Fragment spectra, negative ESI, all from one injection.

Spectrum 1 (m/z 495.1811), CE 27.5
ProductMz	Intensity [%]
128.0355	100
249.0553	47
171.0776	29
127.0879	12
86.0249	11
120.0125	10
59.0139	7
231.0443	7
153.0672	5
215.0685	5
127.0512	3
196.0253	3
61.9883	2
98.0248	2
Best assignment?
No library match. Candidate ion formulas, none certain: C23H31N2O8S- 0.46. Low-mass fragments fit 171.0776 C7H11N2O3-, 128.0355 C5H6NO3-, 127.0879 C6H11N2O-, 86.0249 C3H4NO2-, 59.0139 C2H3O2-.

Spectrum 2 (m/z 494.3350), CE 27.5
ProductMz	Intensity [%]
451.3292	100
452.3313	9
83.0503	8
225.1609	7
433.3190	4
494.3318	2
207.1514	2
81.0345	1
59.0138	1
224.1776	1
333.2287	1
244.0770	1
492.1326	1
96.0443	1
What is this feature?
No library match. Candidate ion formulas, none certain: C24H48NO9- 0.18. Mass differences fit HNCO to 451.3292. Low-mass fragments fit 83.0503 C5H7O-.

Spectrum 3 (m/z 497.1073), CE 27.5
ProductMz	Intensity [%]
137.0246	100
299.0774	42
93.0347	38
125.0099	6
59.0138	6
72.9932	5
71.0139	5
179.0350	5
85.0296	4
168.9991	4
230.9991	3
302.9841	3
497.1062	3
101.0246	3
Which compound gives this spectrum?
Assigned ions: 299.0774 C13H15O8-, 137.0246 C7H5O3-, 93.0347 C6H5O-. [M+Cl]- of C19H26O13; a weak lead is O=C(OCC1OC(OC2(CO)OC(CO)C(O)C2O)C(O)C(O)C1O)c1ccc(O)cc1 or something close to it.

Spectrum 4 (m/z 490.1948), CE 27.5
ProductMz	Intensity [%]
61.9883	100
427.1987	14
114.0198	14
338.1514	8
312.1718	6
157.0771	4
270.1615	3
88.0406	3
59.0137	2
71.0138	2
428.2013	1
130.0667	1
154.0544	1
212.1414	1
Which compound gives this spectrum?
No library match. Formula: undetermined. Low-mass fragments fit 114.0198 C4H4NO3-.

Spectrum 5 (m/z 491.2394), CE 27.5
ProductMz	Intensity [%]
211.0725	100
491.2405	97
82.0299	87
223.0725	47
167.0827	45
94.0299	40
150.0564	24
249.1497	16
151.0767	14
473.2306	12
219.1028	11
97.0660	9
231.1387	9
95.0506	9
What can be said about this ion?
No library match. Candidate ion formulas, none certain: C25H35N2O8- 0.74. If right, neutral C25H36N2O8, [M-H]-. If C25H35N2O8-: fragments: 211.0725 C9H11N2O4-, 82.0299 C4H4NO-. Mass differences fit H2O to 473.2306.

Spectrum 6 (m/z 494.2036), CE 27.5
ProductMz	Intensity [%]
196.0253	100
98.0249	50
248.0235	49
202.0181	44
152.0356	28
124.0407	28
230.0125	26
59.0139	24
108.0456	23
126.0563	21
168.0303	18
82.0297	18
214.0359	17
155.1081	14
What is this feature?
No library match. Formula: undetermined. Low-mass fragments fit 126.0563 C6H8NO2-, 124.0407 C6H6NO2-, 108.0456 C6H6NO-, 98.0249 C4H4NO2-, 59.0139 C2H3O2-.

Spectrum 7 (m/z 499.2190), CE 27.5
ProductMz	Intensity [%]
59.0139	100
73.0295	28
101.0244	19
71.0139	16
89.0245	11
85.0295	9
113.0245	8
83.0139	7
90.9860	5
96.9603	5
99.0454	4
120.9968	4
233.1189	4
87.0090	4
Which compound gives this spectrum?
Fragment formulas: 101.0244 C4H5O3-, 89.0245 C3H5O3-, 85.0295 C4H5O2-, 73.0295 C3H5O2-, 71.0139 C3H3O2-, 59.0139 C2H3O2-. Tentative composition C24H35O11-.

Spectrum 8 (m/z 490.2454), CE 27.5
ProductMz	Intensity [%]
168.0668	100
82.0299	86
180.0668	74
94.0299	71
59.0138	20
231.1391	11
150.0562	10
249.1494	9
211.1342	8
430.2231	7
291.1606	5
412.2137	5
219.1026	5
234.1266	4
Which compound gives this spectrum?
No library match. Candidate ion formulas, none certain: C26H36NO8- 0.81. If right, neutral C26H37NO8, [M-H]-. If C26H36NO8-: peaks explained: 231.1391 C15H19O2-, 180.0668 C9H10NO3-, 168.0668 C8H10NO3-, 94.0299 C5H4NO-, 82.0299 C4H4NO-, 59.0138 C2H3O2-.

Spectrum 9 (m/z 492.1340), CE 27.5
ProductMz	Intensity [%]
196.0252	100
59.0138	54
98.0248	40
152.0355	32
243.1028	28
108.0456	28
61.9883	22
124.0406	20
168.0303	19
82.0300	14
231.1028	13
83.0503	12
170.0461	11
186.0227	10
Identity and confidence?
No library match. Candidate ion formulas, none certain: C23H26NO9S- 0.86. If C23H26NO9S-: fragments: 196.0252 C8H6NO5-, 98.0248 C4H4NO2-, 59.0138 C2H3O2-.

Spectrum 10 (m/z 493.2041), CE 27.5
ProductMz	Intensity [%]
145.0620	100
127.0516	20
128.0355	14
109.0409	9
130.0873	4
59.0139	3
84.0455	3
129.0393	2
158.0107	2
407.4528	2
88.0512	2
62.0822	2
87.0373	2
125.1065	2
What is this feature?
Assigned ions: 145.0620 C5H9N2O3-, 127.0516 C5H7N2O2-. Tentative composition C20H33N2O12-.

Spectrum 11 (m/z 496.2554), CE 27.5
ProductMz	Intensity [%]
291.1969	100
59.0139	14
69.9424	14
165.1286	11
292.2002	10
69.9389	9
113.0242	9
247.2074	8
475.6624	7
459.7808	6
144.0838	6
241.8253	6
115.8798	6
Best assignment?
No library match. Candidate ion formulas, none certain: C25H38NO9- 0.73. If right, neutral C25H39NO9, [M-H]-. If C25H38NO9-: fragment formulas: 291.1969 C18H27O3-, 165.1286 C11H17O-, 113.0242 C5H5O3-, 59.0139 C2H3O2-.

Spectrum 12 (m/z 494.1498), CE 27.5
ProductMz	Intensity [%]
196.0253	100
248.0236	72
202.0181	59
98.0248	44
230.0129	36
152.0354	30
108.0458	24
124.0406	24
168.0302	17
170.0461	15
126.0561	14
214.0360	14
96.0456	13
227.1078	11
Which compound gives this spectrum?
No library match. Candidate ion formulas, none certain: C23H28NO9S- 0.61. If right, neutral C23H29NO9S, [M-H]-. If C23H28NO9S-: main product ions: 248.0236 C8H10NO6S-, 202.0181 C7H8NO4S-, 196.0253 C8H6NO5-, 98.0248 C4H4NO2-.

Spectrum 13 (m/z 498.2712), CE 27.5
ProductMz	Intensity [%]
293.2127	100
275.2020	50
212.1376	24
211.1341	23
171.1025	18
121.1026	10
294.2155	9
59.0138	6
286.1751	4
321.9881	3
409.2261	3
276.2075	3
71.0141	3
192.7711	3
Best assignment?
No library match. Formula: undetermined. Low-mass fragments fit 171.1025 C9H15O3-, 121.1026 C9H13-, 59.0138 C2H3O2-.

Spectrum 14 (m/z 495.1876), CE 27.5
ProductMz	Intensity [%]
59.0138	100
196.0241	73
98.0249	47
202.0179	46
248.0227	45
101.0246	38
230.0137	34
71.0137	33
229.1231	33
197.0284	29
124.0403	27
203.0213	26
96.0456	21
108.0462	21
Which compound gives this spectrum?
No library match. Formula: undetermined. Low-mass fragments fit 124.0403 C6H6NO2-, 101.0246 C4H5O3-, 98.0249 C4H4NO2-, 71.0137 C3H3O2-, 59.0138 C2H3O2-.

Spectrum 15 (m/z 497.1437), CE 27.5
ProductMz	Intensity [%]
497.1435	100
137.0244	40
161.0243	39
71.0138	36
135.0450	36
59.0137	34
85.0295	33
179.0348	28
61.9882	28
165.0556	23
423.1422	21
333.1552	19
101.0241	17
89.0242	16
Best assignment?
Tentative composition C20H30ClO12-.

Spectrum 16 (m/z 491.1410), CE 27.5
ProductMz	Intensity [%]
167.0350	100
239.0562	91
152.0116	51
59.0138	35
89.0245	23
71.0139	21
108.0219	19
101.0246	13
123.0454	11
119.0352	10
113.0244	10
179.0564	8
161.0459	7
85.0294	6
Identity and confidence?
Peaks explained: 239.0562 C11H11O6-, 167.0350 C8H7O4-, 89.0245 C3H5O3-, 59.0138 C2H3O2-. [M-H]- of C20H28O14; a weak lead is COc1cc(C(=O)OCC2OC(OC3OC(CO)C(O)C(O)C3O)C(O)C(O)C2O)ccc1O or something close to it. Class: Tannins.
Ranked candidates for C20H28O14 [M-H]-: 6-O-Vanilloylsucrose, COc1cc(C(=O)OCC2OC(OC3(CO)OC(CO)C(O)C3O)C(O)C(O)C2O)ccc1O 0.12; COc1cc(C(=O)OCC2OC(OC3OC(CO)C(O)C(O)C3O)C(O)C(O)C2O)ccc1O 0.09; COc1cc(C(=O)OC2OC(COC3OC(CO)C(O)C(O)C3O)C(O)C(O)C2O)ccc1O (in silico) 0.03; not listed 0.76

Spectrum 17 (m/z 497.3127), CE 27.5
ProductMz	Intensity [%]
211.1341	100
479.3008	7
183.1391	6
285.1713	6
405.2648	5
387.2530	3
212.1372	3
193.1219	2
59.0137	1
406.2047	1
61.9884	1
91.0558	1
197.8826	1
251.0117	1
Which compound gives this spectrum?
Fragment formulas: 479.3008 C27H43O7-, 405.2648 C24H37O5-, 285.1713 C15H25O5-, 211.1341 C12H19O3-, 183.1391 C11H19O2-. Ion C27H45O8-, likely [M-H]- of C27H46O8; structure open.

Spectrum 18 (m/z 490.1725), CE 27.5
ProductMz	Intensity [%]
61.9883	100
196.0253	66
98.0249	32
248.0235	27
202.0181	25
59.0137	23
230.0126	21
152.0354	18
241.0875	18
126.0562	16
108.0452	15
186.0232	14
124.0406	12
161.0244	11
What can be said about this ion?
Peaks explained: 241.0875 C15H13O3-, 196.0253 C8H6NO5-, 152.0354 C7H6NO3-, 126.0562 C6H8NO2-, 98.0249 C4H4NO2-, 59.0137 C2H3O2-. Tentative composition C24H28NO10-.

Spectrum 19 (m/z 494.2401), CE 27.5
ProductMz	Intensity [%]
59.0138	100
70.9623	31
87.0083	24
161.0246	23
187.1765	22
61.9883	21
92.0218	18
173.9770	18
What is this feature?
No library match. Formula: undetermined. Low-mass fragments fit 87.0083 C3H3O3-, 59.0138 C2H3O2-.

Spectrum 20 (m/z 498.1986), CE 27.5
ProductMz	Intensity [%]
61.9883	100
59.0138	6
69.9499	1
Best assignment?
Tentative composition C23H32NO11-.

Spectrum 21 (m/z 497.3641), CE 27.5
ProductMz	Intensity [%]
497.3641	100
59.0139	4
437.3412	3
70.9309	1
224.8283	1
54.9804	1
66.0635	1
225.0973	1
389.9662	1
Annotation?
Composition C32H49O4-; not identified further.

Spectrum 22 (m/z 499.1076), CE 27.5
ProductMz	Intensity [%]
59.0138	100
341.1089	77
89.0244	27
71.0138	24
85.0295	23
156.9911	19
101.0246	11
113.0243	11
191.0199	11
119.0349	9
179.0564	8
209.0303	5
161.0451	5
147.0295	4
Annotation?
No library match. Candidate ion formulas, none certain: C15H24N4O13P- 0.13. Low-mass fragments fit 101.0246 C4H5O3-, 89.0244 C3H5O3-, 85.0295 C4H5O2-, 71.0138 C3H3O2-, 59.0138 C2H3O2-. Commonly read as 89.0244 (lactate), though other structures fit.

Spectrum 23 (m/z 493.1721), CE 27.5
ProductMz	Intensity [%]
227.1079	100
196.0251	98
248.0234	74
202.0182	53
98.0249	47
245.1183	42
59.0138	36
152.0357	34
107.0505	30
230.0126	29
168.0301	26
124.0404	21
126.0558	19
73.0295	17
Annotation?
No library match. Formula: undetermined. Low-mass fragments fit 126.0558 C6H8NO2-, 124.0404 C6H6NO2-, 107.0505 C7H7O-, 98.0249 C4H4NO2-, 59.0138 C2H3O2-.

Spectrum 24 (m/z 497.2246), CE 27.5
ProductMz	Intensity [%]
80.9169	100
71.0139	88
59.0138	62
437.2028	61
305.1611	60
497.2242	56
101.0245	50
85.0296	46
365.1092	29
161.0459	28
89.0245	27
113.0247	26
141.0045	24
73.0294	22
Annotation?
Peaks explained: 437.2028 C19H33O11-, 305.1611 C14H25O7-, 71.0139 C3H3O2-, 59.0138 C2H3O2-. Ion C21H37O13-, likely [M+CH3COO]- of C19H34O11; structure open.

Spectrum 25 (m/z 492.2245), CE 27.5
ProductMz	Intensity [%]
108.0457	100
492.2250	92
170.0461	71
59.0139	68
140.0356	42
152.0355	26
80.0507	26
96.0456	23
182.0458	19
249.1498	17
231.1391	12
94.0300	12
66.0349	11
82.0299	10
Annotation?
Main product ions: 170.0461 C7H8NO4-, 152.0355 C7H6NO3-, 140.0356 C6H6NO3-, 108.0457 C6H6NO-, 80.0507 C5H6N-, 59.0139 C2H3O2-. Tentative composition C25H34NO9-.

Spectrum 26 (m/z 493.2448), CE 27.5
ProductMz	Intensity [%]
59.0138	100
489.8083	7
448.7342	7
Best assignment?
Tentative composition C26H37O9-.

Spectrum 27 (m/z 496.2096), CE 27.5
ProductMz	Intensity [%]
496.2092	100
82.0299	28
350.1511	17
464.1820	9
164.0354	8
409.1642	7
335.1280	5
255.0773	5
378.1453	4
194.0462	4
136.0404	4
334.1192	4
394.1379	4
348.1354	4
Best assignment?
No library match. Candidate ion formulas, none certain: C26H30N3O7- 0.13. Mass differences fit C6H10O4 to 350.1511. Low-mass fragments fit 82.0299 C4H4NO-.

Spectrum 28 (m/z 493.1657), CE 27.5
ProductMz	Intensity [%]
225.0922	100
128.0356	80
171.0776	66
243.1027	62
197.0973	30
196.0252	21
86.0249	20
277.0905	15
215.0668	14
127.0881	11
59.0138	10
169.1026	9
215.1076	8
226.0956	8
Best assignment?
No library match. Candidate ion formulas, none certain: C23H29N2O8S- 0.35. Low-mass fragments fit 171.0776 C7H11N2O3-, 128.0356 C5H6NO3-, 127.0881 C6H11N2O-, 86.0249 C3H4NO2-, 59.0138 C2H3O2-.

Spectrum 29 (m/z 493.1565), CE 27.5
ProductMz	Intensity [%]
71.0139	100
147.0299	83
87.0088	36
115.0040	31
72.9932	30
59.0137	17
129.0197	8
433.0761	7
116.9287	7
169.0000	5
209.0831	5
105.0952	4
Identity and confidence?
Peaks explained: 147.0299 C5H7O5-, 71.0139 C3H3O2-. Tentative composition C20H29O14-.

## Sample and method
Study organism: Leonurus japonicus
Instrument: Q Exactive
Project: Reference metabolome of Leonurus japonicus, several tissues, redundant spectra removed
